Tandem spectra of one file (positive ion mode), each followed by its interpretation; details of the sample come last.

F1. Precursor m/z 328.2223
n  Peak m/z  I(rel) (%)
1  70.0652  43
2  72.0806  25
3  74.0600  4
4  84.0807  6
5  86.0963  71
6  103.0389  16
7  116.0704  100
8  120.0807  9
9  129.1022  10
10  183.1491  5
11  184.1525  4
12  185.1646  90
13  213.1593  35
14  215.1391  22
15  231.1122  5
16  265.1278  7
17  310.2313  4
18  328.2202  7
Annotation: [M+H]+ of C16H29N3O4; a weak lead is Leu-Val-Pro, CC(C)CC(N)C(=O)NC(C(=O)N1CCCC1C(=O)O)C(C)C or something close to it. Estimated probability 0.52. tR 8.6 min.
Peak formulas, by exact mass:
- 328.2202 C16H30N3O4+ (precursor)
- 215.1391 C10H19N2O3+
- 213.1593 C11H21N2O2+
- 185.1646 C10H21N2O+
- 183.1491 C10H19N2O+
- 129.1022 C6H13N2O+
- 120.0807 C8H10N+
- 116.0704 C5H10NO2+
- 103.0389 C4H7O3+
- 86.0963 C5H12N+
- 84.0807 C5H10N+
- 74.0600 C3H8NO+
- 72.0806 C4H10N+
- 70.0652 C4H8N+
Ranked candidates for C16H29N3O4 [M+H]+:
- Ile-Val-Pro, CCC(C)C(N)C(=O)NC(C(=O)N1CCCC1C(=O)O)C(C)C: 0.10
- Val-Ile-Pro, CCC(C)C(NC(=O)C(N)C(C)C)C(=O)N1CCCC1C(=O)O: 0.08
- Leu-Val-Pro, CC(C)CC(N)C(=O)NC(C(=O)N1CCCC1C(=O)O)C(C)C: 0.06
- Val-Leu-Pro, CC(C)CC(NC(=O)C(N)C(C)C)C(=O)N1CCCC1C(=O)O: 0.04
- none of these: 0.72

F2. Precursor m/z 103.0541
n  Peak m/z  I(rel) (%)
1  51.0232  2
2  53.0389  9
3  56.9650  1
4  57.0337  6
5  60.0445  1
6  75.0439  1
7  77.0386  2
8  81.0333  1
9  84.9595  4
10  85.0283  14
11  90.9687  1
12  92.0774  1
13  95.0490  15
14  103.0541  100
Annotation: The ion is C8H7+. tR 8.6 min.

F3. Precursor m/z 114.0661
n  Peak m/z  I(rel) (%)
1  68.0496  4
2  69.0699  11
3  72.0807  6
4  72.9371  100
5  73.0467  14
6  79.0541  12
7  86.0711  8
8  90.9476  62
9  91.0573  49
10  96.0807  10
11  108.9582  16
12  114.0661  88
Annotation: The ion is C4H8N3O+. This scan alone may not settle the call. tR 8.7 min.

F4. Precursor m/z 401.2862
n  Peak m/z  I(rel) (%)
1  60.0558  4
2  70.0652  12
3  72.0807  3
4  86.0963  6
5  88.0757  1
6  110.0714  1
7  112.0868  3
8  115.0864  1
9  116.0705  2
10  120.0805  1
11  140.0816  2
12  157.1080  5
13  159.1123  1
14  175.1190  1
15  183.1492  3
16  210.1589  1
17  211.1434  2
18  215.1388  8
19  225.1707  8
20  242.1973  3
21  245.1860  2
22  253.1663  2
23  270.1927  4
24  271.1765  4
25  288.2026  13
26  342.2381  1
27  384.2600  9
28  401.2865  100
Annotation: [M+H]+ of C18H36N6O4; probably isoleucylleucylarginine, CCC(C)C(N)C(=O)NC(CC(C)C)C(=O)NC(CCCN=C(N)N)C(=O)O or a near isomer. Class: Polypeptides. Estimated probability 0.87. tR 8.6 min.
Peak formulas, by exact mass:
- 401.2865 C18H37N6O4+ (precursor)
- 384.2600 C18H34N5O4+ (loss of NH3)
- 342.2381 C17H32N3O4+ (loss of CH5N3)
- 288.2026 C12H26N5O3+
- 271.1765 C12H23N4O3+
- 270.1927 C12H24N5O2+
- 253.1663 C12H21N4O2+
- 245.1860 C12H25N2O3+
- 242.1973 C11H24N5O+
- 225.1707 C11H21N4O+
- 215.1388 C10H19N2O3+
- 211.1434 C11H19N2O2+
- 183.1492 C10H19N2O+
- 175.1190 C6H15N4O2+
- 157.1080 C6H13N4O+
- 140.0816 C6H10N3O+
- 120.0805 C8H10N+
- 116.0705 C5H10NO2+
- 115.0864 C5H11N2O+
- 112.0868 C5H10N3+
- 110.0714 C5H8N3+
- 88.0757 C4H10NO+
- 86.0963 C5H12N+
- 72.0807 C4H10N+
- 70.0652 C4H8N+

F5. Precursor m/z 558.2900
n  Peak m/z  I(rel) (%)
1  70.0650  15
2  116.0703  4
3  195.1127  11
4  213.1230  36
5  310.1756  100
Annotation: Ion C26H41N5NaO7+, likely [M+Na]+ of C26H41N5O7; structure open. This ion alone may not settle the call. Estimated probability 0.85. tR 8.6 min.
Peak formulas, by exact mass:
- 310.1756 C15H24N3O4+
- 213.1230 C10H17N2O3+
- 195.1127 C10H15N2O2+
- 116.0703 C5H10NO2+
- 70.0650 C4H8N+

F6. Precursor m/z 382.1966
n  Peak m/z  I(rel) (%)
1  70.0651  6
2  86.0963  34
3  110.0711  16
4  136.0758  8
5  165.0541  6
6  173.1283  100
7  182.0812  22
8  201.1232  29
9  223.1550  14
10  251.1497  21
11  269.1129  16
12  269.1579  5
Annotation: Ion C18H28N3O6+, likely [M+H]+ of C18H27N3O6; structure open. Estimated probability 0.97. tR 8.6 min.
Peak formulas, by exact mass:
- 269.1129 C12H17N2O5+
- 201.1232 C9H17N2O3+
- 182.0812 C9H12NO3+
- 173.1283 C8H17N2O2+
- 165.0541 C9H9O3+
- 136.0758 C8H10NO+
- 110.0711 C5H8N3+
- 86.0963 C5H12N+
- 70.0651 C4H8N+
Ranked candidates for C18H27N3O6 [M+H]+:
- Ser-Leu-Tyr, CC(C)CC(NC(=O)C(N)CO)C(=O)NC(Cc1ccc(O)cc1)C(=O)O: 0.30
- Ser-Ile-Tyr, CCC(C)C(NC(=O)C(N)CO)C(=O)NC(Cc1ccc(O)cc1)C(=O)O: 0.12
- none of these: 0.58

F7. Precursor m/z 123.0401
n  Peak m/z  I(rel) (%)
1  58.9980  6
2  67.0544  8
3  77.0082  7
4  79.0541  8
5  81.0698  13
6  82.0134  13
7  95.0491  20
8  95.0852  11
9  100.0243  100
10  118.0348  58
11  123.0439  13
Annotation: Reads as magnesium adduct ion (MgC4H7N2O+). Estimated probability 0.92. tR 8.6 min.

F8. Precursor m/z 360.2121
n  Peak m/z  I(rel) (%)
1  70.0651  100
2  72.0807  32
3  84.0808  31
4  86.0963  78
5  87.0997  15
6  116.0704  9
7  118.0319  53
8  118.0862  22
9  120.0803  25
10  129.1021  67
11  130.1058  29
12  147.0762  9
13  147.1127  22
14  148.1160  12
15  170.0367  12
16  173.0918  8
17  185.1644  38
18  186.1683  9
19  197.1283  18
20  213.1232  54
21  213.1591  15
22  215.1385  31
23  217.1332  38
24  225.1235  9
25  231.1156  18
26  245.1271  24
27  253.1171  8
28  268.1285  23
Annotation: Ion C16H30N3O6+, likely [M+H]+ of C16H29N3O6; structure open. Estimated probability 0.78. tR 8.7 min.
Peak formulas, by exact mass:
- 225.1235 C11H17N2O3+
- 217.1332 C13H17N2O+
- 215.1385 C10H19N2O3+
- 213.1591 C11H21N2O2+
- 213.1232 C10H17N2O3+
- 197.1283 C10H17N2O2+
- 185.1644 C10H21N2O+
- 173.0918 C7H13N2O3+
- 170.0367 C11H6O2+•
- 147.1127 C6H15N2O2+
- 147.0762 C5H11N2O3+
- 129.1021 C6H13N2O+
- 120.0803 C8H10N+
- 118.0862 C5H12NO2+
- 116.0704 C5H10NO2+
- 86.0963 C5H12N+
- 84.0808 C5H10N+
- 72.0807 C4H10N+
- 70.0651 C4H8N+
Ranked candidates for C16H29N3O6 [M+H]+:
- Leu-Val-Glu, CC(C)CC(N)C(=O)NC(C(=O)NC(CCC(=O)O)C(=O)O)C(C)C: 0.08
- Ile-Val-Glu, CCC(C)C(N)C(=O)NC(C(=O)NC(CCC(=O)O)C(=O)O)C(C)C: 0.04
- none of these: 0.88

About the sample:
Source: Homo sapiens
Preparation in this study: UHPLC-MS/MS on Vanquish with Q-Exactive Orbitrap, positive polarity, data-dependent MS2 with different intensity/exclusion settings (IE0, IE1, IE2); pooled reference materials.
This injection: method: LC-MS/MS positive, data-dependent MS2 setting IE2; material: vaginal fluid
Study: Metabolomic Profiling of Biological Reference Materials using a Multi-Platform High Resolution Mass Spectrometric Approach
